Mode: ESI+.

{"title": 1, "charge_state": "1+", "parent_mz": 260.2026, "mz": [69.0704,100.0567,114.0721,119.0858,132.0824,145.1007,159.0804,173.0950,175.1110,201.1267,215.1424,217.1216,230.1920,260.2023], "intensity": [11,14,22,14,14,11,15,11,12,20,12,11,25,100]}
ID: Mass differences fit CH2O to 230.1920. Small ions: 119.0858 C9H11+. No formula scored well. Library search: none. Elutes at 235 s.

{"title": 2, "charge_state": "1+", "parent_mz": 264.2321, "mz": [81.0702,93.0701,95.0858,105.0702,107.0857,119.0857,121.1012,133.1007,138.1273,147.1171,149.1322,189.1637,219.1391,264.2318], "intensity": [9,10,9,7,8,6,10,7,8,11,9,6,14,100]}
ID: Ion formula probably C17H30NO+. Elutes at 201 s.
Annotated peaks: 81.0702 C6H9+; 93.0701 C7H9+; 95.0858 C7H11+; 105.0702 C8H9+; 107.0857 C8H11+; 119.0857 C9H11+; 138.1273 C9H16N+; 149.1322 C11H17+; 189.1637 C14H21+; 264.2318 C17H30NO+ precursor

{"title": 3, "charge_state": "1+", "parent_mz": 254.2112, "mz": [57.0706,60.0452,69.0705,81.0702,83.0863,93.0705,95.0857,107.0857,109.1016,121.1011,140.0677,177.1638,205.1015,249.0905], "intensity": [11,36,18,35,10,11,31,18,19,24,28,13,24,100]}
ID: Ion formula probably C15H28NO2+. A better scan would help confirm this. Elutes at 207 s.
Annotated peaks: 57.0706 C4H9+; 69.0705 C5H9+; 81.0702 C6H9+; 83.0863 C6H11+; 93.0705 C7H9+; 95.0857 C7H11+; 107.0857 C8H11+; 109.1016 C8H13+; 177.1638 C13H21+

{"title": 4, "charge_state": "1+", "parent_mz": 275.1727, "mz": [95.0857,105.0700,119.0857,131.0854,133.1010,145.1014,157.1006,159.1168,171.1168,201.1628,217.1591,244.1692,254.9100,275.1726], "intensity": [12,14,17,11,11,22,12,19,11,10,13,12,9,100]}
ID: Small ions: 119.0857 C9H11+, 105.0700 C8H9+, 95.0857 C7H11+. No formula scored well. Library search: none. Elutes at 191 s.

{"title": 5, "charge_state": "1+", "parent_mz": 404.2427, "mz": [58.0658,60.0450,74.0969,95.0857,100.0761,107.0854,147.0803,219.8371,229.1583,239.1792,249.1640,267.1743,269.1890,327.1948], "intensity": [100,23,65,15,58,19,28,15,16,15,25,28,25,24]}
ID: Composition C23H34NO5+; not identified further. A better scan would help confirm this. Elutes at 227 s.
Annotated peaks: 95.0857 C7H11+; 107.0854 C8H11+; 147.0803 C10H11O+; 229.1583 C16H21O+; 239.1792 C18H23+; 267.1743 C19H23O+; 327.1948 C21H27O3+

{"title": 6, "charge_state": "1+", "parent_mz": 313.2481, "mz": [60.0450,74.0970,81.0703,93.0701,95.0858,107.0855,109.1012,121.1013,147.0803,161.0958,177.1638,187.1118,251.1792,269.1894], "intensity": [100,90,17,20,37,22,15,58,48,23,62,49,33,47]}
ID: Ion formula probably C17H33N2O3+. Elutes at 228 s.
Annotated peaks: 60.0450 C2H6NO+; 74.0970 C4H12N+; 81.0703 C6H9+; 93.0701 C7H9+; 95.0858 C7H11+; 107.0855 C8H11+; 109.1012 C8H13+; 147.0803 C10H11O+; 161.0958 C11H13O+; 177.1638 C13H21+

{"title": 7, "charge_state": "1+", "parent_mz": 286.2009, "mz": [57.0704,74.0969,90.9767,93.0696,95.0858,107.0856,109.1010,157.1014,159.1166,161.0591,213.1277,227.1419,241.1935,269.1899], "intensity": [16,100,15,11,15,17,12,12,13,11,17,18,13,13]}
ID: Ion formula probably C15H28NO4+. Elutes at 220 s.
Annotated peaks: 57.0704 C4H9+; 93.0696 C7H9+; 95.0858 C7H11+; 107.0856 C8H11+; 109.1010 C8H13+; 157.1014 C12H13+

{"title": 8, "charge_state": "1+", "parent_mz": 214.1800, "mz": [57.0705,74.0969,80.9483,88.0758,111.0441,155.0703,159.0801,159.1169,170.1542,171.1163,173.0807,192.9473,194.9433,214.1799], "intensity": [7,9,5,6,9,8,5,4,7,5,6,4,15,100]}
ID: Ion formula probably C12H24NO2+. Elutes at 212 s.

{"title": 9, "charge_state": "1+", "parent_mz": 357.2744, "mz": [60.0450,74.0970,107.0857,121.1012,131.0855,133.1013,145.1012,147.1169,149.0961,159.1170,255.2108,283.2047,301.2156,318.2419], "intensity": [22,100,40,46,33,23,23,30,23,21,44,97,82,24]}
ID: Ion formula probably C19H37N2O4+. Another ion of the same compound would help confirm this. Elutes at 217 s.
Annotated peaks: 60.0450 C2H6NO+; 74.0970 C4H12N+; 107.0857 C8H11+; 149.0961 C10H13O+

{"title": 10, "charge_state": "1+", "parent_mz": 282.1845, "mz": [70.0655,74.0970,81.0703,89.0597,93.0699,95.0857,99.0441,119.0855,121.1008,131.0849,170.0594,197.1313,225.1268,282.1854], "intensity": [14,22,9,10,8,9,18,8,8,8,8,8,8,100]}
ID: Small ions: 119.0855 C9H11+, 95.0857 C7H11+, 93.0699 C7H9+, 89.0597 C4H9O2+, 81.0703 C6H9+, 70.0655 C4H8N+. Often a marker: 89.0597 (polyethylene glycol unit), 70.0655 (proline immonium); isomers are possible. No formula scored well. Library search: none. Elutes at 235 s.

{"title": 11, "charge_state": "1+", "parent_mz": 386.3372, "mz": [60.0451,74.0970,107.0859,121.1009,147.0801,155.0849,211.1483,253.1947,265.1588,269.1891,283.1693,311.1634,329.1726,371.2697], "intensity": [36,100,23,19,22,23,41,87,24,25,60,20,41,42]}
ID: Small ions: 147.0801 C10H11O+, 107.0859 C8H11+. No formula scored well. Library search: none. Elutes at 228 s.

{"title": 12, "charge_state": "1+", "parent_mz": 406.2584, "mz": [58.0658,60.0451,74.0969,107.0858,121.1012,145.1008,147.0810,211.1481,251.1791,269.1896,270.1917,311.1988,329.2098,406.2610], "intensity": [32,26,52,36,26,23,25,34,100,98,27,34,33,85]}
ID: Composition C23H36NO5+; not identified further. Elutes at 215 s.
Annotated peaks: 107.0858 C8H11+; 147.0810 C10H11O+; 211.1481 C16H19+; 269.1896 C19H25O+; 406.2610 C23H36NO5+ precursor

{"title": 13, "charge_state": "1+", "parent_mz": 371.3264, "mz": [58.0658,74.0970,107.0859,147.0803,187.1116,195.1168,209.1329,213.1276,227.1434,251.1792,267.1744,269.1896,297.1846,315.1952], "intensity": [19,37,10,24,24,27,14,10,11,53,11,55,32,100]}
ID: Small ions: 107.0859 C8H11+. No formula scored well. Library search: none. Elutes at 205 s.

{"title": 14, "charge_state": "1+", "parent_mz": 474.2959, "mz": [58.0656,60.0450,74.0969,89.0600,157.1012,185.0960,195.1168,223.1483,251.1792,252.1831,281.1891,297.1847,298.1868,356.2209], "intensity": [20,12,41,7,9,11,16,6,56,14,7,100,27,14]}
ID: Small ions: 157.1012 C12H13+, 89.0600 C4H9O2+, 74.0969 C4H12N+, 58.0656 C3H8N+. No formula scored well. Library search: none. Elutes at 228 s.

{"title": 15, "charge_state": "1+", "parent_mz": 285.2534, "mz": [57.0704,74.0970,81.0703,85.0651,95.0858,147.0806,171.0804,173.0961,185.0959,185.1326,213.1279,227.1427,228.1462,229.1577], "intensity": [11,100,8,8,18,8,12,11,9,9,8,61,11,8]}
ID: Ion formula probably C16H33N2O2+. Another ion of the same compound would help confirm this. Elutes at 200 s.
Annotated peaks: 57.0704 C4H9+; 74.0970 C4H12N+; 81.0703 C6H9+; 85.0651 C5H9O+; 95.0858 C7H11+; 147.0806 C10H11O+

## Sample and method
Source given for the study: environmental samples
Instrument: Q Exactive HF
Preparation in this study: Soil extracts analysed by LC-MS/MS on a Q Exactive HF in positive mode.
Setting: forest
Material: forest soil
Method: positive mode LC-MS/MS, Q Exactive HF
Study: Tuebingen Forest Soil Meta-Metabolome
